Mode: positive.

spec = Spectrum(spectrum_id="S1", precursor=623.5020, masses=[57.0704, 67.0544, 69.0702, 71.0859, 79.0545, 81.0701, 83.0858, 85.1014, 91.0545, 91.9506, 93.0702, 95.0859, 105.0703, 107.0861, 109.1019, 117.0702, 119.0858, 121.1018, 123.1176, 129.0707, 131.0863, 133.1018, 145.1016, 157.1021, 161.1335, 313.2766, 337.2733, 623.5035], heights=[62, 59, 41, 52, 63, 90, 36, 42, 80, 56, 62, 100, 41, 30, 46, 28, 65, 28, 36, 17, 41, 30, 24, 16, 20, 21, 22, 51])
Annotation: Ion formula probably C41H67O4+. Elutes at 19.9 min. Energy setting: 27.5.
Annotated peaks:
- 57.0704 C4H9+
- 67.0544 C5H7+
- 69.0702 C5H9+
- 71.0859 C5H11+
- 79.0545 C6H7+
- 81.0701 C6H9+
- 83.0858 C6H11+
- 85.1014 C6H13+
- 91.0545 C7H7+
- 93.0702 C7H9+
- 95.0859 C7H11+
- 105.0703 C8H9+
- 107.0861 C8H11+
- 109.1019 C8H13+
- 117.0702 C9H9+
- 119.0858 C9H11+
- 121.1018 C9H13+
- 123.1176 C9H15+
- 129.0707 C10H9+
- 131.0863 C10H11+
- 133.1018 C10H13+
- 145.1016 C11H13+
- 157.1021 C12H13+
- 161.1335 C12H17+
- 313.2766 C19H37O3+
- 337.2733 C21H37O3+
- 623.5035 C41H67O4+ (precursor)

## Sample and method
Acquired on: Thermo Q Exactive Orbitrap
Run type: pooled QC
Sample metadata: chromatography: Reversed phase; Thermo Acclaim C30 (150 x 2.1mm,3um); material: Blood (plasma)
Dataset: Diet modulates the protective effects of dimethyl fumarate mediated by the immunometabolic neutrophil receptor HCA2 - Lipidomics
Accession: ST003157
